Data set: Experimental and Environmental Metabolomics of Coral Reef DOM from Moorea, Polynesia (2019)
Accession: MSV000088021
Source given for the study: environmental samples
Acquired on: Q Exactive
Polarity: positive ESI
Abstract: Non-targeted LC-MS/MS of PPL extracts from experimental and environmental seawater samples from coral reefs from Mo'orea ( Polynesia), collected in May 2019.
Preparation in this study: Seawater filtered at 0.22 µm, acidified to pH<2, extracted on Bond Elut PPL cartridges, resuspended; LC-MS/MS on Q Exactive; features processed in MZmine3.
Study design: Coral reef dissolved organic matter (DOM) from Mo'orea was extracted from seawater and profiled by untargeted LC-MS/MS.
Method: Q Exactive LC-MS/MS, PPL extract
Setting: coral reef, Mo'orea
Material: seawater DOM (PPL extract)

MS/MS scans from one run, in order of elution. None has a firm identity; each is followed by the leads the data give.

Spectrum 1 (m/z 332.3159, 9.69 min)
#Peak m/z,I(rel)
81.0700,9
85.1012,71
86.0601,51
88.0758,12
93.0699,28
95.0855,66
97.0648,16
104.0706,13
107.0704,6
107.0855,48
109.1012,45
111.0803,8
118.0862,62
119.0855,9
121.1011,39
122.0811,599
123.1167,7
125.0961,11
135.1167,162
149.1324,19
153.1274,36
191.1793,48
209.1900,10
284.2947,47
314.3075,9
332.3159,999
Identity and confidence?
Ion formula probably C19H42NO3+. A better scan would help confirm this. (p = 0.69)

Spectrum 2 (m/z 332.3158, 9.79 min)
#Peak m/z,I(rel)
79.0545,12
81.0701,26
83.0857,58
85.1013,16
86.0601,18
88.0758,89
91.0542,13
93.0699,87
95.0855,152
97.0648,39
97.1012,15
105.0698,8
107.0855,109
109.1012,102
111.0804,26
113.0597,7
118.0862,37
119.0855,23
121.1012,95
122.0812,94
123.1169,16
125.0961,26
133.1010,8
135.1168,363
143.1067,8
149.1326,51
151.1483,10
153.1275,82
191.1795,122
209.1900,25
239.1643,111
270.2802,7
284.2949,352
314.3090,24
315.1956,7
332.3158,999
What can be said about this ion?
Ion formula probably C19H42NO3+. A better scan would help confirm this. (p = 0.69)

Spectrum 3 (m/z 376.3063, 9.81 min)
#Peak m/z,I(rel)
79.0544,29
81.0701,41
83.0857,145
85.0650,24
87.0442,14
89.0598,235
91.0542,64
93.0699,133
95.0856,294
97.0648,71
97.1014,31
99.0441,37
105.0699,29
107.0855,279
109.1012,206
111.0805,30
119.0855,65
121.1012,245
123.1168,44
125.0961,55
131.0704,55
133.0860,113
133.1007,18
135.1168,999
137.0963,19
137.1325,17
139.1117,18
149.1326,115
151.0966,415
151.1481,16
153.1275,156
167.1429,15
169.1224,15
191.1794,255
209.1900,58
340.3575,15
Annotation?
Formula candidates: C20H42NO5+ (97% of fragment height). By mass alone: 151.0966 C6H15O4+, 135.1168 C10H15+, 95.0856 C7H11+.

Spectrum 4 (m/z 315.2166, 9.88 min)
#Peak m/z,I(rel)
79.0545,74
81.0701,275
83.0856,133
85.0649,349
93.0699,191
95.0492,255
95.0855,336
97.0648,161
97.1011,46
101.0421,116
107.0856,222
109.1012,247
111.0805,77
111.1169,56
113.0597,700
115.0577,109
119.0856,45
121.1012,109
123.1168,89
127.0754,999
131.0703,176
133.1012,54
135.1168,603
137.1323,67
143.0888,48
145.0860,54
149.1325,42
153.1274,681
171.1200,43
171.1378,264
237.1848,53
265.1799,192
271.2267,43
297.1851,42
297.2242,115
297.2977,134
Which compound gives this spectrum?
Likely formula C17H30O5 ([M+H]+, ion C17H31O5+). (p = 0.71)

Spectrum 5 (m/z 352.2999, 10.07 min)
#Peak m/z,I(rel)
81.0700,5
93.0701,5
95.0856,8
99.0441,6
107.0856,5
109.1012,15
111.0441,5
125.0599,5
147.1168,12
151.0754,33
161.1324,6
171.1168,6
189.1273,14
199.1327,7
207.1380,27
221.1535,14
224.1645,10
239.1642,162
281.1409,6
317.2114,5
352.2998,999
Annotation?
By mass alone: 151.0754 C9H11O2+, 147.1168 C11H15+, 109.1012 C8H13+.

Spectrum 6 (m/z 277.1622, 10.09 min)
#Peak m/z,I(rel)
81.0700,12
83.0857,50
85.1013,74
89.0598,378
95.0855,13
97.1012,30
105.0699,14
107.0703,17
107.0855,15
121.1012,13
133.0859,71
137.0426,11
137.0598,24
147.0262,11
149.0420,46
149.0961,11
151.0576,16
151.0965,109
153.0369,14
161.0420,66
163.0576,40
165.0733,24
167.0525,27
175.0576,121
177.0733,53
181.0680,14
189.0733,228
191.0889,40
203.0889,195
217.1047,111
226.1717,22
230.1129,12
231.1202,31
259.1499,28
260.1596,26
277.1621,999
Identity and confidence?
Ion formula probably C17H25OS+. A better scan would help confirm this. (p = 0.90)

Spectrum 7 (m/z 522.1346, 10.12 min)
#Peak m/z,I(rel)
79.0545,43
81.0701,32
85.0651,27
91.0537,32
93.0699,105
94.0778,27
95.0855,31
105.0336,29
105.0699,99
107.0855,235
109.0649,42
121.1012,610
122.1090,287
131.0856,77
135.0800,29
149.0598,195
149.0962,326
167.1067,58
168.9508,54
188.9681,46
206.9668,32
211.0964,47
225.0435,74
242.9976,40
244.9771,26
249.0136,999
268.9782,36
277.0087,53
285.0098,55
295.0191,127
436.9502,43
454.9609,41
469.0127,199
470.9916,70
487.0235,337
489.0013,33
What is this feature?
By mass alone: 149.0962 C10H13O+, 121.1012 C9H13+, 107.0855 C8H11+.

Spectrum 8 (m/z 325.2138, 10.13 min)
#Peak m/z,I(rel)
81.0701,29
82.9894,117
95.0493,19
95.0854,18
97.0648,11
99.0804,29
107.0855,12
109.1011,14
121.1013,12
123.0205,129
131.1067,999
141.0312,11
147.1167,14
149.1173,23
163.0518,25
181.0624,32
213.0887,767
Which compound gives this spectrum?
Ion formula probably C15H34O5P+. (p = 0.78)

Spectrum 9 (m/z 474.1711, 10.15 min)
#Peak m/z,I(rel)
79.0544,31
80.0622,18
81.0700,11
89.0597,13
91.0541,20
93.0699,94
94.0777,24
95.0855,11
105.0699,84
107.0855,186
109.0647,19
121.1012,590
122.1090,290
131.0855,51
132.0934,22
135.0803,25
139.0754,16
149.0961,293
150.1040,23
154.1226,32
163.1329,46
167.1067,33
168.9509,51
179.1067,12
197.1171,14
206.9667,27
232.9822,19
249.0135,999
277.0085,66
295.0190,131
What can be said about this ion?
By mass alone: 149.0961 C10H13O+, 121.1012 C9H13+, 107.0855 C8H11+.

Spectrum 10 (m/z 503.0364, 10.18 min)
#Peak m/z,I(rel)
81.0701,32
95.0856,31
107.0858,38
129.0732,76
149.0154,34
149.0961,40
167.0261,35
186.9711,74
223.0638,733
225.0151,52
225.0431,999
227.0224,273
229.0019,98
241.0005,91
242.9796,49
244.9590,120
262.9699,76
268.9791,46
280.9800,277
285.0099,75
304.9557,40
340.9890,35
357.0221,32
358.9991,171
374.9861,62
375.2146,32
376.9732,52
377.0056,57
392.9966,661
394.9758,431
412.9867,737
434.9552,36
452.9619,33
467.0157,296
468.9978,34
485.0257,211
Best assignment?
Losses from the precursor: H2O to 485.0257, 2 H2O to 467.0157.

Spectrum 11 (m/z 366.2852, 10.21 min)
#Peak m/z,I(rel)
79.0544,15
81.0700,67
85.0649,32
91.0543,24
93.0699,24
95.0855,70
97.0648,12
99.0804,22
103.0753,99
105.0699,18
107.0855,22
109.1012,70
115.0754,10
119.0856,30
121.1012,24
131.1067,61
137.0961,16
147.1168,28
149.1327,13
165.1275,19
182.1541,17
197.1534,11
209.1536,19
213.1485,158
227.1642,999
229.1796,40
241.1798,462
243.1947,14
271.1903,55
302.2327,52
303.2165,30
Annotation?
Ion formula probably C18H40NO6+. A better scan would help confirm this. Some main peaks are unassigned, so the spectrum may be mixed.

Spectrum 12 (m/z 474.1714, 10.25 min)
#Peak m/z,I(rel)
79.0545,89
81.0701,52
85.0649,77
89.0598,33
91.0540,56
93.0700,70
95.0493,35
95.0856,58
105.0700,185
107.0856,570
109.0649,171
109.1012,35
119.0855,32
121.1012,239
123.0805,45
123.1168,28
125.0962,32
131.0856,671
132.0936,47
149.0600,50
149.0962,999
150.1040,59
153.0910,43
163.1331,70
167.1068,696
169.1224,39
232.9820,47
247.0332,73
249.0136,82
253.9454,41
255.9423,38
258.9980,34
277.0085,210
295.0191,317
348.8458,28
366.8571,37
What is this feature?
By mass alone: 167.1068 C10H15O2+, 149.0962 C10H13O+, 131.0856 C10H11+.

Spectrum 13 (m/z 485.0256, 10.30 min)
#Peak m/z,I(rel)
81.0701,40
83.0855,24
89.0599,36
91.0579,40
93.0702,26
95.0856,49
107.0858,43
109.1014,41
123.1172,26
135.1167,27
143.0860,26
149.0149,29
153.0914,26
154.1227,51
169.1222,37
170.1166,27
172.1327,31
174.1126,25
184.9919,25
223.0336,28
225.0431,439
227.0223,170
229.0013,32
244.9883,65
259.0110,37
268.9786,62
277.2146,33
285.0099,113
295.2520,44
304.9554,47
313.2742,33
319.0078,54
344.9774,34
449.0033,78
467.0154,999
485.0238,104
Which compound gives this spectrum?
Losses from the precursor: H2O to 467.0154. By mass alone: 154.1227 C9H16NO+.

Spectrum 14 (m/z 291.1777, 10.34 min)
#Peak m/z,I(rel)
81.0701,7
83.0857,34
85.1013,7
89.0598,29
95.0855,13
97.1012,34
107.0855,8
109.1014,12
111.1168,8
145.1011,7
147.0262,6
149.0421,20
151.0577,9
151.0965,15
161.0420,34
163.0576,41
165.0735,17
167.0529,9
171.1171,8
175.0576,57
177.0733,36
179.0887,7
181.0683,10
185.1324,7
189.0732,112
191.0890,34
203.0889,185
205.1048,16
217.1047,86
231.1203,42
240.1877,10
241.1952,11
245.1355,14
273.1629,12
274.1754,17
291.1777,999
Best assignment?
Ion formula probably C18H27OS+. (p = 0.90)

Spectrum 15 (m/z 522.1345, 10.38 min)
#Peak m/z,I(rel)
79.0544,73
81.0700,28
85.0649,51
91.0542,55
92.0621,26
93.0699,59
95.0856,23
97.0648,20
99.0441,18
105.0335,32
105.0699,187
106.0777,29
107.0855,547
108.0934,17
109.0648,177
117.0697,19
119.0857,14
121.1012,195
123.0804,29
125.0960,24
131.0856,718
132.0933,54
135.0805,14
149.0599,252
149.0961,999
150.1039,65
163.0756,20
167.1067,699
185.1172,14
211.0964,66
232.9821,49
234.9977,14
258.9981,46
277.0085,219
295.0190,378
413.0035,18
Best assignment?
Formula candidates: C18H30NNaO13P+ (100% of fragment height). By mass alone: 167.1067 C10H15O2+, 149.0961 C10H13O+, 131.0856 C10H11+.

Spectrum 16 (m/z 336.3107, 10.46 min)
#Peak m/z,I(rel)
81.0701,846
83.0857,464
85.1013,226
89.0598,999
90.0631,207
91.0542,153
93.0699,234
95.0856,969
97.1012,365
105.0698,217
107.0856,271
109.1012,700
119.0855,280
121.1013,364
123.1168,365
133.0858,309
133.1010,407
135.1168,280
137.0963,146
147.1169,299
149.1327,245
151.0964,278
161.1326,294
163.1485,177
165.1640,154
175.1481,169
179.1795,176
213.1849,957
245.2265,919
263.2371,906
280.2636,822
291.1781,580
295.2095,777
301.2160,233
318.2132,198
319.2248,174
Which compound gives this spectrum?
Likely formula C18H38O4 ([M+NH4]+, ion C18H42NO4+). (p = 0.76)
